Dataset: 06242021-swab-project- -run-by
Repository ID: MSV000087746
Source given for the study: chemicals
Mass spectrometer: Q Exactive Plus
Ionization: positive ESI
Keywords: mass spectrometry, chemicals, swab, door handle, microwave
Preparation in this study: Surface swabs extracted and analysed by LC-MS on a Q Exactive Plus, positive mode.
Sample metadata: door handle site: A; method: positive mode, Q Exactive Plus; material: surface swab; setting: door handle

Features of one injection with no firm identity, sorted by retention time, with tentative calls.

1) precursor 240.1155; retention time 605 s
x=57.071 y=100 "C4H9+";
x=58.066 y=30 "C3H8N+";
x=69.070 y=29 "C5H9+";
x=71.086 y=55 "C5H11+";
x=80.015 y=22;
x=81.071 y=37 "C6H9+";
x=83.086 y=33 "C6H11+";
x=85.102 y=23 "C6H13+";
x=95.086 y=44 "C7H11+";
x=108.863 y=21;
x=109.101 y=51 "C8H13+";
x=183.174 y=42
What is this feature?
Best ion formula, uncertain: C13H19ClNO+. (p = 0.80)

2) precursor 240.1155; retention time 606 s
x=57.071 y=100 "C4H9+";
x=58.066 y=37 "C3H8N+";
x=71.086 y=70 "C5H11+";
x=95.086 y=95 "C7H11+"
Which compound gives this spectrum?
Ion C13H19ClNO+, likely [M+H]+ of C13H18ClNO; structure open. (p = 0.87).
Ranked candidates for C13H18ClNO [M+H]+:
- Pentanochlor, CCCC(C)C(=O)Nc1ccc(C)c(Cl)c1: 0.18
- other: 0.82

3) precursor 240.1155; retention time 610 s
x=57.071 y=100 "C4H9+";
x=58.066 y=35 "C3H8N+";
x=71.086 y=54 "C5H11+";
x=95.086 y=43 "C7H11+"
Annotation?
Best ion formula, uncertain: C13H19ClNO+. (p = 0.62)

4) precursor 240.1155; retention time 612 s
x=57.071 y=100 "C4H9+";
x=58.066 y=19 "C3H8N+";
x=67.055 y=24 "C5H7+";
x=69.070 y=23 "C5H9+";
x=71.086 y=39 "C5H11+";
x=81.070 y=34 "C6H9+";
x=83.086 y=28 "C6H11+";
x=85.102 y=26 "C6H13+";
x=95.086 y=55 "C7H11+";
x=97.020 y=12;
x=109.101 y=31 "C8H13+";
x=158.154 y=17;
x=183.174 y=20
What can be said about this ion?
Best ion formula, uncertain: C13H19ClNO+. (p = 0.80)

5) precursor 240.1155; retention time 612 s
x=57.071 y=100 "C4H9+";
x=58.066 y=38 "C3H8N+";
x=67.055 y=28 "C5H7+";
x=71.086 y=56 "C5H11+";
x=75.898 y=14;
x=81.070 y=26 "C6H9+";
x=85.102 y=36 "C6H13+";
x=95.086 y=40 "C7H11+";
x=109.102 y=42 "C8H13+";
x=183.174 y=38
Annotation?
Best ion formula, uncertain: C13H19ClNO+. (p = 0.80)

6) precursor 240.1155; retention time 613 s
x=55.055 y=18 "C4H7+";
x=57.071 y=100 "C4H9+";
x=58.066 y=34 "C3H8N+";
x=64.032 y=17;
x=71.086 y=52 "C5H11+";
x=95.086 y=38 "C7H11+";
x=109.102 y=25 "C8H13+";
x=165.163 y=16;
x=192.876 y=14
Which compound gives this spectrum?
Best ion formula, uncertain: C13H19ClNO+. (p = 0.78)

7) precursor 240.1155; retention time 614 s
x=57.071 y=100 "C4H9+";
x=81.070 y=48 "C6H9+";
x=83.086 y=38 "C6H11+";
x=85.945 y=43;
x=95.086 y=93 "C7H11+";
x=218.170 y=44
Annotation?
Best ion formula, uncertain: C13H19ClNO+. (p = 0.57)

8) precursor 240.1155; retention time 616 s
x=57.071 y=100 "C4H9+";
x=58.066 y=24 "C3H8N+";
x=71.086 y=44 "C5H11+";
x=85.102 y=30 "C6H13+";
x=85.900 y=25;
x=95.086 y=73 "C7H11+";
x=109.101 y=39 "C8H13+";
x=134.144 y=34;
x=188.784 y=24
Which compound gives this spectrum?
Best ion formula, uncertain: C13H19ClNO+. (p = 0.78)
